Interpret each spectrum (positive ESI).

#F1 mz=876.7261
* m=277.2168 i=0.04 C18H29O2+
* m=293.2119 i=0.07 C18H29O3+
* m=545.4542 i=0.04 C35H61O4+
* m=547.4717 i=0.28 C35H63O4+
* m=549.4866 i=0.17 C35H65O4+
* m=561.4508 i=0.13 C35H61O5+
* m=569.4536 i=0.02
* m=575.5016 i=0.02 C37H67O4+
* m=577.4446 i=0.09 C35H61O6+
* m=585.4504 i=0.06
* m=587.4647 i=0.03 C37H63O5+
* m=589.4801 i=0.03 C37H65O5+
* m=595.4729 i=0.02
* m=597.4857 i=0.06
* m=603.4608 i=0.19 C37H63O6+
* m=605.4765 i=0.16 C37H65O6+
* m=613.4815 i=0.23
* m=631.4921 i=0.12 C39H67O6+
* m=701.5696 i=0.02 C44H77O6+ (loss of C9H21NO2)
* m=717.5660 i=0.02 C44H77O7+ (loss of C9H21NO)
* m=741.5971 i=0.04
* m=807.6829 i=0.02
* m=823.6778 i=0.14 C53H91O6+ (loss of 2 H2O + NH3)
* m=825.6949 i=0.30
* m=841.6901 i=0.42 C53H93O7+ (loss of H2O + NH3)
* m=858.7169 i=0.09 C53H96NO7+ (loss of H2O)
* m=859.7004 i=0.08 C53H95O8+ (loss of NH3)
* m=876.7241 i=1.00 precursor
Call: Best ion formula, uncertain: C53H98NO8+. Likely class: Glycerolipids. (p = 0.89). tR 8.6 min.

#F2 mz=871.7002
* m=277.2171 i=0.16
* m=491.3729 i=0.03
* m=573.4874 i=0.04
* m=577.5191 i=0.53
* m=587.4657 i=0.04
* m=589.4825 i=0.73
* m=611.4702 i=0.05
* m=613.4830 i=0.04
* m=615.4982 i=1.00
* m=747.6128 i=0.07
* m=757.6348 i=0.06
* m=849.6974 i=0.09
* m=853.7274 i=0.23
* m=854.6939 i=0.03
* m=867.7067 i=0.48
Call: Best ion formula, uncertain: C50H97NO8P+. The selected precursor is its M+1 isotope peak. (p = 0.50). tR 8.7 min.

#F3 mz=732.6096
* m=184.0740 i=0.03
* m=252.2671 i=0.03 C17H34N+
* m=264.2691 i=0.30 C18H34N+
* m=282.2791 i=0.05 C18H36NO+
* m=405.3001 i=0.04 C25H41O4+
* m=407.3152 i=0.08 C25H43O4+
* m=409.3299 i=0.11 C25H45O4+
* m=433.3315 i=0.08 C27H45O4+
* m=435.3456 i=0.15 C27H47O4+
* m=437.3634 i=0.04 C27H49O4+
* m=573.4932 i=0.03
* m=588.6038 i=0.02
* m=599.5045 i=0.07 C39H67O4+ (loss of C6H15NO2)
* m=600.6129 i=0.06 C41H78NO+ (loss of C4H4O5)
* m=605.4774 i=0.16 C37H65O6+ (loss of C8H17N)
* m=605.5435 i=0.10
* m=618.6179 i=0.58 C41H80NO2+ (loss of C4H2O4)
* m=627.5308 i=0.19 C41H71O4+ (loss of C4H11NO2)
* m=636.6296 i=0.09
* m=715.5854 i=0.09 C45H79O6+ (loss of NH3)
* m=732.6102 i=1.00 precursor
Call: Best ion formula, uncertain: C45H82NO6+. This scan alone may not settle the call. (p = 0.63). tR 8.7 min.

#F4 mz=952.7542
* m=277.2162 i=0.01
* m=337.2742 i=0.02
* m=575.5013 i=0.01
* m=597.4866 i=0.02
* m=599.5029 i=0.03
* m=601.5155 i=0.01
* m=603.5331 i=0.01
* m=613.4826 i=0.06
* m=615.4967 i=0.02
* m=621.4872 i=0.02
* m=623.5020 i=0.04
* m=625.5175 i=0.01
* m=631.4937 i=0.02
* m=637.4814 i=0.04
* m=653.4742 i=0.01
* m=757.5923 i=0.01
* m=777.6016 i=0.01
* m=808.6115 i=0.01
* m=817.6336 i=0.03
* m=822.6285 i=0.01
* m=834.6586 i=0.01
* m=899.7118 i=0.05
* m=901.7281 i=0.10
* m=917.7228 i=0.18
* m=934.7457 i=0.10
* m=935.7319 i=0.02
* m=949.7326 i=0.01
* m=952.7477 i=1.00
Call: Precursor loses H2O to 934.7457, H2O + NH3 to 917.7228. No confident formula. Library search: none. tR 8.6 min.

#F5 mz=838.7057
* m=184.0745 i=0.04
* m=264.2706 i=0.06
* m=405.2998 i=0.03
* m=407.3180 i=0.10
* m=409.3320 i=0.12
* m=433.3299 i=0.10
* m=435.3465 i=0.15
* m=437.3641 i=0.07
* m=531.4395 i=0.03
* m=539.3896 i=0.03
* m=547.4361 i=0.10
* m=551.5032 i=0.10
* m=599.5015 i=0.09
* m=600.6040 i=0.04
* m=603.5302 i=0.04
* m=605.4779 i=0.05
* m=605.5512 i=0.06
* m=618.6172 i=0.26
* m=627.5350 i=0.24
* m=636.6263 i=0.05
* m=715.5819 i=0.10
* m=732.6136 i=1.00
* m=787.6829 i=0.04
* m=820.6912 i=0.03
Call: Best ion formula, uncertain: C50H96NO8+. This scan alone may not settle the call. tR 8.7 min.

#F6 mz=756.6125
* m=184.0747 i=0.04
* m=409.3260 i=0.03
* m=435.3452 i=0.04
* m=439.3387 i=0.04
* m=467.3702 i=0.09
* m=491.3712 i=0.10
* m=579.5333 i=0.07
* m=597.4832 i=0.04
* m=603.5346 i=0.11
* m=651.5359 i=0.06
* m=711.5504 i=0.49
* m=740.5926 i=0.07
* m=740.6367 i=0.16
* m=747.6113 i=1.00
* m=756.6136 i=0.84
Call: Best ion formula, uncertain: C47H82NO6+. This scan alone may not settle the call. tR 8.6 min.

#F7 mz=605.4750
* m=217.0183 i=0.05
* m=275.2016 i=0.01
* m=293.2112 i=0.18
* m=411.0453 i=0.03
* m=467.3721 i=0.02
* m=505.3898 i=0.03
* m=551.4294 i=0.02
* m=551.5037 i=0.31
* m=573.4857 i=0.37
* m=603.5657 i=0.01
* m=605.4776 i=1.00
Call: Best ion formula, uncertain: C37H65O6+. tR 8.7 min.

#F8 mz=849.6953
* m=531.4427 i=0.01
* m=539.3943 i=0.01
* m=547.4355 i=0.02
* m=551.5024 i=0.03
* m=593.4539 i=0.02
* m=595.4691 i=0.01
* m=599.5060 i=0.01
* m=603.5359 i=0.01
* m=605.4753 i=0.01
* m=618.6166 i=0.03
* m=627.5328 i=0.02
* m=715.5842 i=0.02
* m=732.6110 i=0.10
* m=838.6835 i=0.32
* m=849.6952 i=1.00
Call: Best ion formula, uncertain: C55H93O6+. tR 8.7 min.

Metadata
Sample origin: Rattus norvegicus
Preparation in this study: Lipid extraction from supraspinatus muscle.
Run details: time: 60 days after surgery; setting: left shoulder; health: rotator cuff tear; material: supraspinatus muscle
Dataset: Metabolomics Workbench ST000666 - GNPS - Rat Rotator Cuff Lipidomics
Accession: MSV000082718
